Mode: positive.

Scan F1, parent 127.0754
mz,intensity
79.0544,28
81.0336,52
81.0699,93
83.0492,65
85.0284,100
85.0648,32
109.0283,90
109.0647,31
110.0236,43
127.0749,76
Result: Likely formula C7H10O2 ([M+H]+, ion C7H11O2+). Confidence 0.79. Retention 0.5 min.
Candidates for C7H10O2 [M+H]+, with the chance of each: 2-oxohept-3-enal, CCCC=CC(=O)C=O: 0.09; 5-propylfuran-3-one, CCCC1=CC(=O)CO1: 0.06; 2-propylbut-2-enedial, CCCC(C=O)=CC=O: 0.04; 4-oxohept-2-enal, CCCC(=O)C=CC=O: 0.04; other: 0.77
Annotated peaks: m/z 127.0749 C7H11O2+ (precursor); m/z 109.0647 C7H9O+ (loss of H2O); m/z 85.0648 C5H9O+ (loss of C2H2O); m/z 85.0284 C4H5O2+ (loss of C3H6); m/z 83.0492 C5H7O+ (loss of C2H4O); m/z 81.0699 C6H9+ (loss of CH2O2); m/z 81.0336 C5H5O+ (loss of C2H6O); m/z 79.0544 C6H7+ (loss of CH4O2)

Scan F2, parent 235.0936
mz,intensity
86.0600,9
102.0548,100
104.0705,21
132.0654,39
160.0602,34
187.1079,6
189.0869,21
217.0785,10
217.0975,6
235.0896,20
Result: [M+H]+ of C8H14N2O6; best candidate, uncertain: Ethylenediaminetriacetic acid, O=C(O)CNCCN(CC(=O)O)CC(=O)O. Confidence 0.68. Retention 0.5 min.
Candidates for C8H14N2O6 [M+H]+, with the chance of each: Ethylenediaminetriacetic acid, O=C(O)CNCCN(CC(=O)O)CC(=O)O: 0.68; other: 0.32
Annotated peaks: m/z 235.0896 C8H15N2O6+ (precursor); m/z 189.0869 C7H13N2O4+ (loss of CH2O2); m/z 160.0602 C6H10NO4+ (loss of C2H5NO2); m/z 132.0654 C5H10NO3+; m/z 104.0705 C4H10NO2+; m/z 102.0548 C4H8NO2+; m/z 86.0600 C4H8NO+

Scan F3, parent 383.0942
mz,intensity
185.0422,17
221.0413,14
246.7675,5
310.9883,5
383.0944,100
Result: Likely formula C15H20O10 ([M+Na]+, ion C15H20NaO10+). Confidence 0.78. Retention 0.9 min.
Candidates for C15H20O10 [M+Na]+, with the chance of each: COc1cc(C(=O)OC2OC(CO)C(O)C(O)C2O)cc(O)c1OC: 0.08; Benzoic acid + 1O, 2MeO, O-Hex, COc1cc(C(=O)OC2OC(CO)C(O)C(O)C2O)cc(OC)c1O: 0.08; Glucosyringic acid, COc1cc(C(=O)O)cc(OC)c1OC1OC(CO)C(O)C(O)C1O: 0.08; COc1cc(C(=O)O)c(OC)cc1OC1OC(CO)C(O)C(O)C1O (in silico): 0.04; other: 0.72
Annotated peaks: m/z 383.0944 C15H20NaO10+ (precursor); m/z 221.0413 C9H10NaO5+; m/z 185.0422 C6H10NaO5+

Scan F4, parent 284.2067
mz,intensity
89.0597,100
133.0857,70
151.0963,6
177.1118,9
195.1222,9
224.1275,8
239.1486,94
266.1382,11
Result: [M+NH4]+ of C12H26O6; best candidate, uncertain: 3,6,9,12,15-Pentaoxaheptadecan-1-ol, CCOCCOCCOCCOCCOCCO. Likely class: Organooxygen compounds. Confidence 0.54. Retention 0.8 min.
Candidates for C12H26O6 [M+NH4]+, with the chance of each: 3,6,9,12,15-Pentaoxaheptadecan-1-ol, CCOCCOCCOCCOCCOCCO: 0.54; other: 0.46
Annotated peaks: m/z 239.1486 C10H23O6+ (loss of C2H7N); m/z 195.1222 C8H19O5+ (loss of C4H11NO); m/z 151.0963 C6H15O4+; m/z 133.0857 C6H13O3+; m/z 89.0597 C4H9O2+

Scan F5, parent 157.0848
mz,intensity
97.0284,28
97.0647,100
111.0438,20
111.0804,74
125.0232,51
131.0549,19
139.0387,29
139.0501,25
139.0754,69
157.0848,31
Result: Likely formula C8H12O3 ([M+H]+, ion C8H13O3+). Confidence 0.80. Retention 0.4 min.
Annotated peaks: m/z 157.0848 C8H13O3+ (precursor); m/z 139.0754 C8H11O2+ (loss of H2O); m/z 111.0804 C7H11O+ (loss of CH2O2); m/z 111.0438 C6H7O2+ (loss of C2H6O); m/z 97.0647 C6H9O+ (loss of C2H4O2); m/z 97.0284 C5H5O2+ (loss of C3H8O)

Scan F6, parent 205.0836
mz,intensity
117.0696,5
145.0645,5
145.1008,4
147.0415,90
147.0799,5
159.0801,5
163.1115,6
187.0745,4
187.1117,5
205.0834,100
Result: Ion formula probably C10H14NaO3+. Confidence 0.73. Retention 1.1 min.
Candidates for C10H14O3 [M+Na]+, with the chance of each: 2,2,6-trimethyl-7,7a-dihydro-3aH-1,3-benzodioxol-4-one, CC1=CC(=O)C2OC(C)(C)OC2C1: 0.09; 2,2-dimethyl-4,4a,8,8a-tetrahydro-1,3-benzodioxin-5-one, CC1(C)OCC2C(=O)C=CCC2O1: 0.07; 5-[(4S)-2,2-dimethyl-1,3-dioxolan-4-yl]penta-2,4-dienal, CC1(C)OCC(C=CC=CC=O)O1: 0.06; 2,2,3a-trimethyl-4,7a-dihydro-1,3-benzodioxol-5-one, CC1(C)OC2C=CC(=O)CC2(C)O1: 0.04; 2,2,7a-trimethyl-3a,4-dihydro-1,3-benzodioxol-5-one, CC1(C)OC2CC(=O)C=CC2(C)O1: 0.03; other: 0.71
Annotated peaks: m/z 205.0834 C10H14NaO3+ (precursor); m/z 147.0799 C10H11O+ (loss of H3NaO2); m/z 147.0415 C7H8NaO2+ (loss of C3H6O); m/z 145.0645 C10H9O+ (loss of H5NaO2); m/z 117.0696 C9H9+ (loss of CH5NaO3)

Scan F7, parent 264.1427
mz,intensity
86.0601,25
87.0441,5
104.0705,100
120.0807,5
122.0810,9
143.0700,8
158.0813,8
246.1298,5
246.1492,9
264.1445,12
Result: Ion formula probably C11H22NO6+. Confidence 0.69. Retention 0.7 min.
Annotated peaks: m/z 264.1445 C11H22NO6+ (precursor); m/z 158.0813 C7H12NO3+; m/z 143.0700 C7H11O3+; m/z 122.0810 C4H12NO3+; m/z 120.0807 C8H10N+; m/z 104.0705 C4H10NO2+; m/z 87.0441 C4H7O2+; m/z 86.0601 C4H8NO+

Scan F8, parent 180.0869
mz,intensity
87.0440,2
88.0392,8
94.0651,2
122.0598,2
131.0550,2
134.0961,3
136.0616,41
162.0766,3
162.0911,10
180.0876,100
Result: Ion formula probably C7H10N5O+. Confidence 0.61. Retention 0.4 min.
Candidates for C7H9N5O [M+H]+, with the chance of each: 2-(6-aminopurin-9-yl)ethanol, Nc1ncnc2c1ncn2CCO: 0.29; 2-(6-imino-7H-purin-1-yl)ethanol, N=c1c2[nH]cnc2ncn1CCO: 0.11; other: 0.60
Annotated peaks: m/z 180.0876 C7H10N5O+ (precursor); m/z 162.0766 C7H8N5+ (loss of H2O); m/z 136.0616 C5H6N5+ (loss of C2H4O)

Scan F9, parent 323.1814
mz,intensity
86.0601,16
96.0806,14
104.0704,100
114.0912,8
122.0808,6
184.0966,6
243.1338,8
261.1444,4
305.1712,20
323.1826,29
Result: Mass differences fit H2O to 305.1712. Tentative formulas, best first: C13H27N2O7+, score 0.84; C14H31N2O2S2+, score 0.09. The first would be C13H26N2O7 as [M+H]+. Assuming C13H27N2O7+: main product ions: 305.1712 C13H25N2O6+, 261.1444 C11H21N2O5+, 243.1338 C11H19N2O4+, 122.0808 C4H12NO3+, 114.0912 C6H12NO+, 104.0704 C4H10NO2+, 96.0806 C6H10N+, 86.0601 C4H8NO+. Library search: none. Retention 0.7 min.

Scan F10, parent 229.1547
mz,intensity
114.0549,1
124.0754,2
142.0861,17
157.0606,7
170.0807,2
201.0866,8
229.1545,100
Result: Ion formula probably C11H21N2O3+. Confidence 0.50. Retention 0.5 min.
Annotated peaks: m/z 229.1545 C11H21N2O3+ (precursor); m/z 170.0807 C8H12NO3+ (loss of C3H9N); m/z 157.0606 C6H9N2O3+ (loss of C5H12); m/z 142.0861 C7H12NO2+ (loss of C4H9NO); m/z 124.0754 C7H10NO+; m/z 114.0549 C5H8NO2+

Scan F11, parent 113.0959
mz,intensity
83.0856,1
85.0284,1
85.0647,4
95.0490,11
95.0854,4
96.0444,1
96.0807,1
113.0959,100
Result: Likely formula C7H12O ([M+H]+, ion C7H13O+). Retention 1.1 min.

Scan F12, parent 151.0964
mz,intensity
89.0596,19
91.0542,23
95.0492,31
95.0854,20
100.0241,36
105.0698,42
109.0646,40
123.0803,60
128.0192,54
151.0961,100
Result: Ion formula probably C6H15O4+. Some main peaks are unassigned, so the spectrum may be mixed. Retention 0.4 min.

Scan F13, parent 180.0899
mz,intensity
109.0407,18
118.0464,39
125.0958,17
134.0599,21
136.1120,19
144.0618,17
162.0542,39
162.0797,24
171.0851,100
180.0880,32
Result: Mass differences fit H2O to 162.0797. Formula: undetermined. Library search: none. Retention 0.8 min.

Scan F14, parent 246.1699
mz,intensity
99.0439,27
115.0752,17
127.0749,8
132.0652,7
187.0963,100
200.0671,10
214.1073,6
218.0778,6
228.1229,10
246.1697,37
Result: Likely formula C12H24NO4 ([M]+, ion C12H24NO4+). Confidence 0.88. Retention 1.0 min.
Annotated peaks: m/z 246.1697 C12H24NO4+ (precursor); m/z 187.0963 C9H15O4+ (loss of C3H9N); m/z 132.0652 C5H10NO3+; m/z 127.0749 C7H11O2+; m/z 115.0752 C6H11O2+; m/z 99.0439 C5H7O2+

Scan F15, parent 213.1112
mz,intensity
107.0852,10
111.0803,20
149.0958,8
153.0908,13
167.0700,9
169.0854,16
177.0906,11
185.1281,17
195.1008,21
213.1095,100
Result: Mass differences fit H2O to 195.1008, 2 H2O to 177.0906, C2H6O to 167.0700, C2H4O2 to 153.0908. Low-mass fragments fit 149.0958 C10H13O+, 111.0803 C7H11O+, 107.0852 C8H11+. Formula: undetermined. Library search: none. Retention 1.2 min.

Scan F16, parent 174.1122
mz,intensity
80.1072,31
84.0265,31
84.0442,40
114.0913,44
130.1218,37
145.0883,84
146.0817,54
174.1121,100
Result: Likely formula C8H15NO3 ([M+H]+, ion C8H16NO3+). Confidence 0.99. Retention 1.1 min.
Candidates for C8H15NO3 [M+H]+, with the chance of each: 6-Acetamidohexanoic acid, CC(=O)NCCCCCC(=O)O: 0.34; 2-[(2S)-5,5-dimethylmorpholin-2-yl]acetic acid, CC1(C)COC(CC(=O)O)CN1: 0.07; methyl 2-(azetidin-1-yl)-3-methoxypropanoate, COCC(C(=O)OC)N1CCC1: 0.03; other: 0.56
Annotated peaks: m/z 174.1121 C8H16NO3+ (precursor); m/z 146.0817 C6H12NO3+ (loss of C2H4); m/z 130.1218 C7H16NO+ (loss of CO2); m/z 114.0913 C6H12NO+ (loss of C2H4O2); m/z 84.0442 C4H6NO+ (loss of C4H10O2)

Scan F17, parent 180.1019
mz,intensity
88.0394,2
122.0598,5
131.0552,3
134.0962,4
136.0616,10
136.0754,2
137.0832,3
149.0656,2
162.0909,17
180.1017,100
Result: Likely formula C10H13NO2 ([M+H]+, ion C10H14NO2+). Confidence 0.75. Retention 0.5 min.
Candidates for C10H13NO2 [M+H]+, with the chance of each: Maltoxazine, O=C1CCC2=C1N1CCCC1OC2: 0.06; CC(O)=C1CC(=O)C2=C1CCCN2: 0.04; other: 0.90
Annotated peaks: m/z 180.1017 C10H14NO2+ (precursor); m/z 162.0909 C10H12NO+ (loss of H2O); m/z 137.0832 C8H11NO+•; m/z 136.0754 C8H10NO+ (loss of C2H4O); m/z 134.0962 C9H12N+ (loss of CH2O2); m/z 122.0598 C7H8NO+ (loss of C3H6O); m/z 88.0394 C3H6NO2+ (loss of C7H8)

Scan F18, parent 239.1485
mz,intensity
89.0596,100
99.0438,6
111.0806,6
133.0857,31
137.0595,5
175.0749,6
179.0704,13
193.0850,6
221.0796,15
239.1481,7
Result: [M+H]+ of C10H22O6; a weak lead is pentaethylene glycol, OCCOCCOCCOCCOCCO or something close to it. Confidence 0.65. Retention 1.1 min.
Candidates for C10H22O6 [M+H]+, with the chance of each: pentaethylene glycol, OCCOCCOCCOCCOCCO: 0.43; 2-[2-[1-[2-(2-hydroxyethoxy)ethoxy]ethoxy]ethoxy]ethanol, CC(OCCOCCO)OCCOCCO: 0.03; other: 0.54
Annotated peaks: m/z 239.1481 C10H23O6+ (precursor); m/z 137.0595 C8H9O2+; m/z 133.0857 C6H13O3+; m/z 111.0806 C7H11O+; m/z 99.0438 C5H7O2+; m/z 89.0596 C4H9O2+

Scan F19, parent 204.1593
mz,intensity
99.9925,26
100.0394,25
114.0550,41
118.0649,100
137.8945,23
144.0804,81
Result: Ion formula probably C10H22NO3+. Retention 1.1 min.

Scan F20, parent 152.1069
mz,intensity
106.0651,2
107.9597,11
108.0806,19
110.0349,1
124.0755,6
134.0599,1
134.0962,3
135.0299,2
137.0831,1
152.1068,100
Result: Likely formula C9H13NO ([M+H]+, ion C9H14NO+). Confidence 0.85. Retention 0.4 min.
Annotated peaks: m/z 152.1068 C9H14NO+ (precursor); m/z 134.0962 C9H12N+ (loss of H2O); m/z 124.0755 C7H10NO+ (loss of C2H4); m/z 108.0806 C7H10N+ (loss of C2H4O); m/z 106.0651 C7H8N+ (loss of C2H6O)

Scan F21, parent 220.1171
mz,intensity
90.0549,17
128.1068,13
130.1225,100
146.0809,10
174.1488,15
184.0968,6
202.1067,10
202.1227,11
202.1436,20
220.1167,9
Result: [M+H]+ of C9H17NO5; best candidate, uncertain: pantothenic acid, CC(C)(CO)C(O)C(=O)NCCC(=O)O. Confidence 0.65. Retention 0.6 min.
Candidates for C9H17NO5 [M+H]+, with the chance of each: pantothenic acid, CC(C)(CO)C(O)C(=O)NCCC(=O)O: 0.65; other: 0.35
Annotated peaks: m/z 220.1167 C9H18NO5+ (precursor); m/z 202.1067 C9H16NO4+ (loss of H2O); m/z 184.0968 C9H14NO3+ (loss of 2 H2O); m/z 146.0809 C6H12NO3+ (loss of C3H6O2); m/z 130.1225 C7H16NO+ (loss of C2H2O4); m/z 128.1068 C7H14NO+ (loss of C2H4O4); m/z 90.0549 C3H8NO2+

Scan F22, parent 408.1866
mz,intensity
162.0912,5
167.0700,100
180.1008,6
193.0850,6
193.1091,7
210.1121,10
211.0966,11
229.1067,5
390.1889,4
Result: Ion formula probably C17H30NO10+. Confidence 0.62. Retention 0.6 min.
Candidates for C17H26O10 [M+NH4]+, with the chance of each: COc1cc(CC(O)CO)cc(OC)c1OC1OC(CO)C(O)C(O)C1O: 0.21; other: 0.79
Annotated peaks: m/z 229.1067 C11H17O5+; m/z 211.0966 C11H15O4+; m/z 210.1121 C11H16NO3+; m/z 193.0850 C11H13O3+; m/z 180.1008 C10H14NO2+; m/z 167.0700 C9H11O3+; m/z 162.0912 C10H12NO+

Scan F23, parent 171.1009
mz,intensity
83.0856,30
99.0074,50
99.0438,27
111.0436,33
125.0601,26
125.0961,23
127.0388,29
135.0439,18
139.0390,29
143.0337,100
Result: Likely formula C9H14O3 ([M+H]+, ion C9H15O3+). Confidence 0.81. Retention 1.0 min.
Candidates for C9H14O3 [M+H]+, with the chance of each: 4-hydroxybut-2-enyl 2-methylbut-2-enoate, CC=C(C)C(=O)OCC=CCO: 0.16; 4-hydroxybut-2-enyl 3-methylbut-2-enoate, CC(C)=CC(=O)OCC=CCO: 0.07; 2-(Diethoxymethyl)furan, CCOC(OCC)c1ccco1: 0.04; other: 0.73
Annotated peaks: m/z 127.0388 C6H7O3+ (loss of C3H8); m/z 125.0961 C8H13O+ (loss of CH2O2); m/z 125.0601 C7H9O2+ (loss of C2H6O); m/z 111.0436 C6H7O2+ (loss of C3H8O); m/z 99.0438 C5H7O2+ (loss of C4H8O); m/z 99.0074 C4H3O3+ (loss of C5H12); m/z 83.0856 C6H11+ (loss of C3H4O3)

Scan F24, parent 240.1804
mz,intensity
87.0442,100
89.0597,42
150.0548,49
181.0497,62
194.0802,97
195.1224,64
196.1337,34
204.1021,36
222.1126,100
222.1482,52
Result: The ion is C10H26NO5+. A better scan would help confirm this. Retention 0.5 min.

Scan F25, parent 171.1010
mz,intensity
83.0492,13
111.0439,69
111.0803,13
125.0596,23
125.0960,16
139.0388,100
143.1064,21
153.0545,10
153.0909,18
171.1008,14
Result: Likely formula C9H14O3 ([M+H]+, ion C9H15O3+). Confidence 0.81. Retention 0.5 min.
Annotated peaks: m/z 171.1008 C9H15O3+ (precursor); m/z 153.0909 C9H13O2+ (loss of H2O); m/z 143.1064 C8H15O2+ (loss of CO); m/z 125.0960 C8H13O+ (loss of CH2O2); m/z 125.0596 C7H9O2+ (loss of C2H6O); m/z 111.0803 C7H11O+ (loss of C2H4O2); m/z 111.0439 C6H7O2+ (loss of C3H8O); m/z 83.0492 C5H7O+ (loss of C4H8O2)

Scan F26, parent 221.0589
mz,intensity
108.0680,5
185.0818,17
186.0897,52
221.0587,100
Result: Likely formula C10H9ClN4 ([M+H]+, ion C10H10ClN4+). A better scan would help confirm this. Confidence 0.83. Retention 0.9 min.
Annotated peaks: m/z 221.0587 C10H10ClN4+ (precursor); m/z 186.0897 C10H10N4+•; m/z 185.0818 C10H9N4+ (loss of HCl)

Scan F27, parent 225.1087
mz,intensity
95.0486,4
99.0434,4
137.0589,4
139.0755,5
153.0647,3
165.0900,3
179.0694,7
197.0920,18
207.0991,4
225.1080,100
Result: Likely formula C10H18O4 ([M+Na]+, ion C10H18NaO4+). A better scan would help confirm this. Confidence 0.71. Retention 0.7 min.
Annotated peaks: m/z 225.1080 C10H18NaO4+ (precursor); m/z 207.0991 C10H16NaO3+ (loss of H2O); m/z 165.0900 C10H13O2+ (loss of H5NaO2); m/z 139.0755 C8H11O2+ (loss of C2H7NaO2); m/z 137.0589 C8H9O2+ (loss of C2H9NaO2); m/z 99.0434 C5H7O2+; m/z 95.0486 C6H7O+

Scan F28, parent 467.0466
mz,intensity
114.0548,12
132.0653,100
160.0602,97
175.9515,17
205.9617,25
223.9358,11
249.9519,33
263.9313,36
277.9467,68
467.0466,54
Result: Low-mass fragments fit 160.0602 C6H10NO4+, 132.0653 C5H10NO3+, 114.0548 C5H8NO2+. Formula: undetermined. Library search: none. Retention 0.4 min.

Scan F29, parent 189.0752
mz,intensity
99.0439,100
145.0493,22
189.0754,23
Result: Ion formula probably C8H13O5+. Confidence 0.76. Retention 0.6 min.
Candidates, with the chance of each: 1,4,7-trioxacycloundecane-8,11-dione, O=C1CCC(=O)OCCOCCO1 as [M+H]+: 0.30; bis(2-hydroxyethyl) butanedioate, O=C(CCC(=O)OCCO)OCCO as [M+H-H2O]+: 0.09; other: 0.61
Annotated peaks: m/z 189.0754 C8H13O5+ (precursor); m/z 145.0493 C6H9O4+ (loss of C2H4O); m/z 99.0439 C5H7O2+ (loss of C3H6O3)

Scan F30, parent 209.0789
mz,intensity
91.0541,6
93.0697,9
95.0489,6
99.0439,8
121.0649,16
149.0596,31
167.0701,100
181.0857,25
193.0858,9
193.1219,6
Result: Ion formula probably C9H14NaO4+. This ion alone may not settle the call. Confidence 0.74. Retention 0.8 min.
Annotated peaks: m/z 167.0701 C9H11O3+ (loss of H3NaO); m/z 149.0596 C9H9O2+ (loss of H5NaO2); m/z 121.0649 C8H9O+ (loss of CH5NaO3); m/z 99.0439 C5H7O2+; m/z 95.0489 C6H7O+; m/z 93.0697 C7H9+; m/z 91.0541 C7H7+

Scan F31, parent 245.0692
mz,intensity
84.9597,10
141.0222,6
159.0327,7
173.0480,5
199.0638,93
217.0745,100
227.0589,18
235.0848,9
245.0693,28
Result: Likely metal adduct ion. Confidence 0.85. Retention 0.9 min.

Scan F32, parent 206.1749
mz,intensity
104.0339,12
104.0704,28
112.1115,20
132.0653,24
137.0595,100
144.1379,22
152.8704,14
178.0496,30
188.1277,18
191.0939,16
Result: Ion formula probably C10H24NO3+. A better scan would help confirm this. Retention 0.9 min.

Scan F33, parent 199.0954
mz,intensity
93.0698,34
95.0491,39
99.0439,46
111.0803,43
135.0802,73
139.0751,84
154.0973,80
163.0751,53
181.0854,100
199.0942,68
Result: Mass differences fit H2O to 181.0854, 2 H2O to 163.0751, C2H4O2 to 139.0751, CH2O2 + H2O to 135.0802. Low-mass fragments fit 154.0973 C7H12N3O+, 135.0802 C9H11O+, 111.0803 C7H11O+, 99.0439 C5H7O2+, 95.0491 C6H7O+, 93.0698 C7H9+. Formula: undetermined. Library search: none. Retention 0.6 min.

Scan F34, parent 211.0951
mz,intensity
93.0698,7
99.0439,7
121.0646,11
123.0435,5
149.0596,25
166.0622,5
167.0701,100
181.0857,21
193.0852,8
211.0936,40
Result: Ion formula probably C11H15O4+. A better scan would help confirm this. Confidence 0.82. Retention 0.7 min.
Annotated peaks: m/z 193.0852 C11H13O3+ (loss of H2O); m/z 181.0857 C10H13O3+ (loss of CH2O); m/z 167.0701 C9H11O3+ (loss of C2H4O); m/z 149.0596 C9H9O2+ (loss of C2H6O2); m/z 123.0435 C7H7O2+ (loss of C4H8O2); m/z 121.0646 C8H9O+ (loss of C3H6O3); m/z 99.0439 C5H7O2+; m/z 93.0698 C7H9+

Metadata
Organism listed for the study: Homo sapiens
Acquired on: Q Exactive
Preparation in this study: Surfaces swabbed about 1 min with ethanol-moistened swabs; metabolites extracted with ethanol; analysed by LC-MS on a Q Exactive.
Material: surface swab
Extract: ethanol
Setting: house
Study: Homechem LCMS data
